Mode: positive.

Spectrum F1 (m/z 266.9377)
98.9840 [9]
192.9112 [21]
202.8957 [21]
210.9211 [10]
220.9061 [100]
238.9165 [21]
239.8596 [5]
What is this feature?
Likely inorganic or metal-containing ion. Retention time: 7.1 min.

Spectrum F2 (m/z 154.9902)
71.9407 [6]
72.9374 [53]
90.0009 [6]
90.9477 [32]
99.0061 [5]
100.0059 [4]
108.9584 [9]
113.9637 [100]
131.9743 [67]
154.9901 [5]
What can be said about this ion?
Likely inorganic or metal-containing ion. Retention time: 7.1 min.

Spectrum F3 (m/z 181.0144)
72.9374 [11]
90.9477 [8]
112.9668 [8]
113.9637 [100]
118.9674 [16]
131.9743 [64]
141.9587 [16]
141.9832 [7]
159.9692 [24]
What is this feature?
Likely inorganic or metal-containing ion. Retention time: 7.1 min.

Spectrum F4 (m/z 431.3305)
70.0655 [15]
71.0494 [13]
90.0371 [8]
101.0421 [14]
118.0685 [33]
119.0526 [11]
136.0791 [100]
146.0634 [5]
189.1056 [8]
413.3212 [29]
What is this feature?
Losses from the precursor: H2O to 413.3212. Candidate ion formulas, none certain: C23H47N2O3S+ 0.51. Top candidate: [M+H]+ of C23H46N2O3S. If C23H47N2O3S+: main product ions: 413.3212 C23H45N2O2S+, 189.1056 C8H17N2OS+, 146.0634 C6H12NOS+, 136.0791 C5H14NOS+, 119.0526 C5H11OS+, 118.0685 C5H12NS+, 101.0421 C5H9S+, 90.0371 C3H8NS+, 71.0494 C4H7O+, 70.0655 C4H8N+. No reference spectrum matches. Retention time: 7.1 min.

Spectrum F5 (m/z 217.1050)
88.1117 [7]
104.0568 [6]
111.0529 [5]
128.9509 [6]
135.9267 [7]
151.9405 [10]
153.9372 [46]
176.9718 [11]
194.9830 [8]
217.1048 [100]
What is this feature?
Likely inorganic or metal-containing ion. Retention time: 7.1 min.

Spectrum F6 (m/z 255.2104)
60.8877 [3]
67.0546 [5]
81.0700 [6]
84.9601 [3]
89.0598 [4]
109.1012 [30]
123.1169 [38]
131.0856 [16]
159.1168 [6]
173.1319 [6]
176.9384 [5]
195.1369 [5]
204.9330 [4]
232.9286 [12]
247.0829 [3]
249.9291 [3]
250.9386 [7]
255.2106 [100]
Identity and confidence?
Ion formula probably C19H27+. Retention time: 7.1 min.
Ranked candidates for C19H28O [M+H-H2O]+: CC(C)c1ccc2c(c1)C(O)C1C(C)(C)CCCC21C (6%); 18-Norabieta-8,11,13-trien-4-ol, CC(C)c1ccc2c(c1)CCC1C(C)(O)CCCC21C (4%); not listed (90%)
Peaks: 255.2106 C19H27+ precursor; 173.1319 C13H17+ (loss of C6H10); 159.1168 C12H15+ (loss of C7H12); 131.0856 C10H11+ (loss of C9H16); 123.1169 C9H15+ (loss of C10H12); 109.1012 C8H13+ (loss of C11H14); 81.0700 C6H9+ (loss of C13H18); 67.0546 C5H7+ (loss of C14H20)

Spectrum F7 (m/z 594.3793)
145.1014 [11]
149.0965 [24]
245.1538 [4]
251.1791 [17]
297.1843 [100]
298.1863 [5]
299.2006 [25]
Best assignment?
Candidate ion formulas, none certain: C36H52NO6+ 0.74. If C36H52NO6+: fragments: 299.2006 C20H27O2+, 297.1843 C20H25O2+, 251.1791 C19H23+, 245.1538 C16H21O2+, 149.0965 C10H13O+, 145.1014 C11H13+. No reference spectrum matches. Retention time: 7.1 min.

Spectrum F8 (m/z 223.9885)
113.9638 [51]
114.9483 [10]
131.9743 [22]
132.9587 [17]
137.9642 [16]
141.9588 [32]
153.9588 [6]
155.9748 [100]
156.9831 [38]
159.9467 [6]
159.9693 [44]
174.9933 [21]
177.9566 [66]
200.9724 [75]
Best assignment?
Likely inorganic or metal-containing ion. Retention time: 7.1 min.

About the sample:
Sample origin: Rattus norvegicus
MS platform: maXis
Preparation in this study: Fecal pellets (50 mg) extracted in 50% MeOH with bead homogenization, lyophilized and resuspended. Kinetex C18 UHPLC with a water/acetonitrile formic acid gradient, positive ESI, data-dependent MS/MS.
Material: feces
Method: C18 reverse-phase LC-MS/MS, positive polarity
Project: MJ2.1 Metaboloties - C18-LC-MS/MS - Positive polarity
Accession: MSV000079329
